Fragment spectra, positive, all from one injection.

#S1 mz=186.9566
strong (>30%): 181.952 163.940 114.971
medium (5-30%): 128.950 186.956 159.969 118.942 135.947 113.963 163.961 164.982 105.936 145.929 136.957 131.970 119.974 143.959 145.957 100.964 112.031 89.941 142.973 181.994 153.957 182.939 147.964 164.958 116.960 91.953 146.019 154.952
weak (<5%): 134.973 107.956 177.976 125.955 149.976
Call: Likely inorganic or metal-containing ion. RT 14.0 min.

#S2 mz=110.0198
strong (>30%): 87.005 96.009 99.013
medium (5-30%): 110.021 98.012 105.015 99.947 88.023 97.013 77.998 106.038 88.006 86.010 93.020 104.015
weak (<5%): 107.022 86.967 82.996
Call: Probably not a sample metabolite as such: magnesium adduct ion, MgC2H7O2Na+. A better scan would help confirm this. RT 13.8 min.

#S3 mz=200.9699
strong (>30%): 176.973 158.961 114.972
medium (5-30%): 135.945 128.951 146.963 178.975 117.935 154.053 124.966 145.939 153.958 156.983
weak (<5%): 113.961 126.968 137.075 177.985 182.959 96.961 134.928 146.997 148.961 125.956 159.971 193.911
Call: Likely inorganic or metal-containing ion. RT 13.7 min.

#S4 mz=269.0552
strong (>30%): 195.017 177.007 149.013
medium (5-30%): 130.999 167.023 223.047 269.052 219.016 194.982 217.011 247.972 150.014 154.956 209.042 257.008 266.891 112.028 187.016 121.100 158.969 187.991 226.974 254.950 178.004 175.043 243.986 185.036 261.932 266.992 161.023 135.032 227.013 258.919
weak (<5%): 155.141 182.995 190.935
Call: Likely metal adduct ion. A better scan would help confirm this. RT 13.6 min.

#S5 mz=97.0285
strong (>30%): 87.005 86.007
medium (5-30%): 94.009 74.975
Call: Ion formula probably C5H5O2+. A better scan would help confirm this. RT 13.6 min.

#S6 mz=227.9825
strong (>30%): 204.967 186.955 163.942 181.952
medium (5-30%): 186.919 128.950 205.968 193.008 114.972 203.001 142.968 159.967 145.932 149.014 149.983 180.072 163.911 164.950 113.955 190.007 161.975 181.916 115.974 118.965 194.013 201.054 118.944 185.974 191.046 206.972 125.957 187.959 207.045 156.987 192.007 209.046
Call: Likely inorganic or metal-containing ion. A better scan would help confirm this. RT 13.8 min.

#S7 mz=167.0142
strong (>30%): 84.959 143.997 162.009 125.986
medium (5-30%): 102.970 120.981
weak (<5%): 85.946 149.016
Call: Probably not a sample metabolite as such: manganese adduct ion, MnC6H10NO+. RT 13.5 min.

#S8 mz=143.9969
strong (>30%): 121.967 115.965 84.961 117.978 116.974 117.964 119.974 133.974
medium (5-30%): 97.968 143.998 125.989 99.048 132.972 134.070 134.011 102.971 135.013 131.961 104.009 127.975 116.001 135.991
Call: Likely inorganic or metal-containing ion. RT 13.4 min.

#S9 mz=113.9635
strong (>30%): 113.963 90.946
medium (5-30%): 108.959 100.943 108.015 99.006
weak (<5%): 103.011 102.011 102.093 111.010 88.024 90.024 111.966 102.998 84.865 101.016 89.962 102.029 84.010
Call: Likely inorganic or metal-containing ion. RT 13.5 min.

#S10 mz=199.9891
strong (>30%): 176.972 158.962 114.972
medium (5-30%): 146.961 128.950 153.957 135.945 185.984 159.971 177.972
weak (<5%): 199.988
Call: Likely inorganic or metal-containing ion. RT 13.8 min.

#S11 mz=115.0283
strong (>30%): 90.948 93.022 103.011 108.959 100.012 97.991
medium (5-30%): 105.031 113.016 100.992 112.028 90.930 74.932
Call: Likely inorganic or metal-containing ion. A better scan would help confirm this. RT 13.6 min.

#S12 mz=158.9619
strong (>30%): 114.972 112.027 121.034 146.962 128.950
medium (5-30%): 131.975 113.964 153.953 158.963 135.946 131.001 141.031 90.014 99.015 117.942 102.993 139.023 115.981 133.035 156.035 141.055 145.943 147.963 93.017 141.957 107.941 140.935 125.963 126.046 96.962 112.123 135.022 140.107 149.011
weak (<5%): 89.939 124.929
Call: Likely inorganic or metal-containing ion. RT 13.7 min.

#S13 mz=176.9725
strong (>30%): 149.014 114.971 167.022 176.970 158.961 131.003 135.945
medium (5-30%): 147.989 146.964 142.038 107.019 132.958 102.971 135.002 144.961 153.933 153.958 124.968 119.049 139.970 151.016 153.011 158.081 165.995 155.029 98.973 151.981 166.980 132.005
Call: Likely inorganic or metal-containing ion. A better scan would help confirm this. RT 13.9 min.

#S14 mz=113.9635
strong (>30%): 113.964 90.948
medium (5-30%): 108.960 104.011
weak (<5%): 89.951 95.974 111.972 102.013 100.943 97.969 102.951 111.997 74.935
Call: Probably not a sample metabolite as such: iron adduct ion, FeC2H4NO+. A better scan would help confirm this. RT 13.9 min.

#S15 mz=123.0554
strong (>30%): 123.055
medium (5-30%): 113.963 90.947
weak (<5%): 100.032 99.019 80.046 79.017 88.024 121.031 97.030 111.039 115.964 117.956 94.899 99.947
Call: Ion formula probably C6H7N2O+. RT 13.5 min.

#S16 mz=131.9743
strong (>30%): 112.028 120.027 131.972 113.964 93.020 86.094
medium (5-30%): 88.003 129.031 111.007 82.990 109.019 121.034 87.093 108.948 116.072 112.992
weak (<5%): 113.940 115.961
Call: Probably not a sample metabolite as such: iron adduct ion, FeC2H6NO2+. A better scan would help confirm this. RT 13.5 min.

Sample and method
Sample origin: Mus musculus
MS platform: Bruker impact HD (Q-TOF)
Study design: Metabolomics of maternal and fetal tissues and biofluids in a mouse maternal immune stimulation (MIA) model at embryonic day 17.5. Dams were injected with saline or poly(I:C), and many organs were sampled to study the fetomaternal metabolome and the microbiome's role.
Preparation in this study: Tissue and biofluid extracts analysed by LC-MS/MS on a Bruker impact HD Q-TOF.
Material: maternal liver
Time: embryonic day 17.5
Treatment: poly(I:C) (maternal immune stimulation)
Title: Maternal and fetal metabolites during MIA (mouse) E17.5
